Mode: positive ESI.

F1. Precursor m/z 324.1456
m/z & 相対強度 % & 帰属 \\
164.1079 & 100 & C10H14NO+ \\
165.1123 & 9 &  \\
188.1083 & 4 & C12H14NO+ \\
190.1241 & 9 & C12H16NO+ \\
193.1060 & 4 & C8H17O5+ \\
206.1190 & 9 & C12H16NO2+ \\
216.1037 & 23 & C13H14NO2+ \\
233.1060 & 14 & C13H15NO3+• \\
234.1139 & 72 & C13H16NO3+ (loss of C3H6O3) \\
235.1180 & 10 &  \\
252.9138 & 6 &  \\
262.1449 & 35 & C15H20NO3+ (loss of CH2O3) \\
269.9320 & 4 &  \\
270.9185 & 5 &  \\
280.1577 & 10 &  \\
299.9045 & 12 &  \\
302.9073 & 4 &  \\
308.9112 & 7 &  \\
Result: Best ion formula, uncertain: C16H22NO6+. Estimated probability 0.63. Eluted at 0.9 min.

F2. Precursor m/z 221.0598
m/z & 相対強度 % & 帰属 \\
107.0612 & 24 & C6H7N2+ \\
108.0689 & 81 & C6H8N2+• \\
109.0716 & 6 &  \\
159.0807 & 7 &  \\
169.0640 & 6 &  \\
170.0699 & 6 &  \\
174.9853 & 5 &  \\
176.9825 & 5 &  \\
185.0837 & 74 & C10H9N4+ (loss of HCl) \\
186.0913 & 100 & C10H10N4+• \\
187.0951 & 6 &  \\
221.0591 & 23 & precursor \\
Result: Likely formula C10H9ClN4 ([M+H]+, ion C10H10ClN4+). This scan alone may not settle the call. Estimated probability 0.81. Eluted at 1.0 min.
Candidates for C10H9ClN4 [M+H]+, with the chance of each: 4-N-(6-chloropyridazin-3-yl)benzene-1,4-diamine, Nc1ccc(Nc2ccc(Cl)nn2)cc1: 0.23; 4-N-(5-chloropyrimidin-2-yl)benzene-1,4-diamine, Nc1ccc(Nc2ncc(Cl)cn2)cc1: 0.03; Nc1ccc(Nc2nccc(Cl)n2)cc1 (in silico): 0.03; something else: 0.71

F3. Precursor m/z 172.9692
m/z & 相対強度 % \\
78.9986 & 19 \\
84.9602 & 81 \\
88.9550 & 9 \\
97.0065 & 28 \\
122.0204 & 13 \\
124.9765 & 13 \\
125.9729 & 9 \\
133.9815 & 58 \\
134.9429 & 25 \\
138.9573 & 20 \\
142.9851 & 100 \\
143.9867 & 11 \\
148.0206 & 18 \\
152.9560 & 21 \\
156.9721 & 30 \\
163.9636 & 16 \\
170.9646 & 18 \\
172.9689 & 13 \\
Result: Reads as inorganic or metal-containing ion. Estimated probability 0.80. Eluted at 2.3 min.

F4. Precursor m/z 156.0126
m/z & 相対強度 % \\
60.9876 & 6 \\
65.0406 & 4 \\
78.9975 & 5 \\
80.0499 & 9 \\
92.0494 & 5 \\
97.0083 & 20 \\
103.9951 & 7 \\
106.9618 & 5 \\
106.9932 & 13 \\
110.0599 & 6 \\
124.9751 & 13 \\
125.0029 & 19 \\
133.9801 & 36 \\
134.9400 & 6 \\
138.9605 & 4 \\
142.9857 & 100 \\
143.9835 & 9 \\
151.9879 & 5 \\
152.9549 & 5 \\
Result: Best ion formula, uncertain: C6H6NO2S+. Possibly formed in the source. Some main peaks are unassigned, so the spectrum may be mixed. Eluted at 2.7 min.

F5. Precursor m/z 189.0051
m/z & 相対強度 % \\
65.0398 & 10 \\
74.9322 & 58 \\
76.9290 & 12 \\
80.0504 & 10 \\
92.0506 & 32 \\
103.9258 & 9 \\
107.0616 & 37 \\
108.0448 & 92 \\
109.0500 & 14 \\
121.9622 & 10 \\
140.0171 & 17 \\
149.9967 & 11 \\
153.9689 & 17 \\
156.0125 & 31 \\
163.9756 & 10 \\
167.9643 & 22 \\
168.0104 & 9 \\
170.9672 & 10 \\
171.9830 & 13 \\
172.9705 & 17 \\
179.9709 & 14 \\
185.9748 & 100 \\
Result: Losses from the precursor: H2O + NH3 to 153.9689. No formula scored well. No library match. Eluted at 3.0 min.

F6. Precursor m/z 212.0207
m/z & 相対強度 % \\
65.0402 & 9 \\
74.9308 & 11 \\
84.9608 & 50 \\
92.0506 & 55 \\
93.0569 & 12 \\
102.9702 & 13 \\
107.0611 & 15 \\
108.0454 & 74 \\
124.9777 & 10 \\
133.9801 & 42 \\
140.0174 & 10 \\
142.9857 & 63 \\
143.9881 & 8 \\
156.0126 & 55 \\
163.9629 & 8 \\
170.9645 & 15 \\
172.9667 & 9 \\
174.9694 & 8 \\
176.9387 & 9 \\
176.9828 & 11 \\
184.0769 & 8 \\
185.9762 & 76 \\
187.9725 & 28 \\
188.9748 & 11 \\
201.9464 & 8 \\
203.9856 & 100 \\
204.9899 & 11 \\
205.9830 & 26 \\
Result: Losses from the precursor: H2O + NH3 to 176.9828. No formula scored well. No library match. Eluted at 3.1 min.

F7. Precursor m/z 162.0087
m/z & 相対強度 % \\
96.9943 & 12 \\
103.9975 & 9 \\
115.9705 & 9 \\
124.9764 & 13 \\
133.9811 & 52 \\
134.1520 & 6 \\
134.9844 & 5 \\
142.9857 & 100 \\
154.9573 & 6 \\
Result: Reads as inorganic or metal-containing ion. Estimated probability 0.80. Eluted at 3.4 min.

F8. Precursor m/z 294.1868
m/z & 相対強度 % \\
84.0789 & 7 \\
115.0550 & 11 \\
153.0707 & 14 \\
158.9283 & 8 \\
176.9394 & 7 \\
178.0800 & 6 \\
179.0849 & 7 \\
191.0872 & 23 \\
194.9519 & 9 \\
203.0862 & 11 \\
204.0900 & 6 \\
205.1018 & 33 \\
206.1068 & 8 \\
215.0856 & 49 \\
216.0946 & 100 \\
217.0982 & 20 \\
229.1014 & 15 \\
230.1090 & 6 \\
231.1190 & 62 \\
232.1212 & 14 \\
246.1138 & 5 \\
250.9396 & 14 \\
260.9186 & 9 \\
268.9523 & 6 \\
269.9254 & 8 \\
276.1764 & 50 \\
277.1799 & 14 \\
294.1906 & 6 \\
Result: Losses from the precursor: H2O to 276.1764. No formula scored well. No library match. Eluted at 3.6 min.

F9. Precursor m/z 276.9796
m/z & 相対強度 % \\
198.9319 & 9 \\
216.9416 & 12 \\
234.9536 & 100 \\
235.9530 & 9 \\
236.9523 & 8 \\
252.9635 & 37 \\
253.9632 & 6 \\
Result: Reads as inorganic or metal-containing ion. Estimated probability 0.80. Eluted at 3.6 min.

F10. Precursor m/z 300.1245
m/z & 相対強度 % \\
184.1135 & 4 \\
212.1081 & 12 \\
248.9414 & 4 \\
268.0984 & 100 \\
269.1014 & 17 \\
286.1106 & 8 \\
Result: Losses from the precursor: CH4O to 268.0984. Candidate ion formulas, none certain: C17H18NO4+ 0.53. Top candidate: [M+H]+ of C17H17NO4. If C17H18NO4+: main product ions: 268.0984 C16H14NO3+, 212.1081 C14H14NO+, 184.1135 C13H14N+. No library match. Eluted at 5.1 min.

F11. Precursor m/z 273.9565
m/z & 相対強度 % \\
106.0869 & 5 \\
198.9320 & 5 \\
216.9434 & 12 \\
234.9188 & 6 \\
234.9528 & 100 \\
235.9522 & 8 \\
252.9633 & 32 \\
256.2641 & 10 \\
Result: Reads as inorganic or metal-containing ion. Estimated probability 0.80. Eluted at 5.2 min.

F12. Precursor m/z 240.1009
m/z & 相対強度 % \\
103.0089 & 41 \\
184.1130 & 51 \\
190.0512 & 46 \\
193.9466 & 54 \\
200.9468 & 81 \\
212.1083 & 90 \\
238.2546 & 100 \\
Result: The ion is C13H15NNaO2+. Another ion of the same compound would help confirm this. Some main peaks are unassigned, so the spectrum may be mixed. Eluted at 5.6 min.

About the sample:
Mass spectrometer: impact
Preparation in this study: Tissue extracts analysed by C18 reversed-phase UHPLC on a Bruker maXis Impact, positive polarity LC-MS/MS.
Run details: run type: standard; material: standard mix; method: C18 RP-UHPLC positive maXis Impact
